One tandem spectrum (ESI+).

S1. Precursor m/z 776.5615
776.5622 (10000) <C45H79NO7P+ precursor>
770.6046 (5073)
385.2740 (3403) <C25H37O3+>
629.5504 (1741) <C41H73O4+ loss of C4H6NO3P>
392.2928 (1656)
635.5391 (907) <C43H71O3+ loss of C2H8NO4P>
184.0730 (786) <C5H15NO4P+>
508.2807 (226) <C27H43NO6P+>
Annotation: The ion is C45H79NO7P+. Retention time: 7.1 min.

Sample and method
Run type: pooled QC
Method: QTOF positive mode
Data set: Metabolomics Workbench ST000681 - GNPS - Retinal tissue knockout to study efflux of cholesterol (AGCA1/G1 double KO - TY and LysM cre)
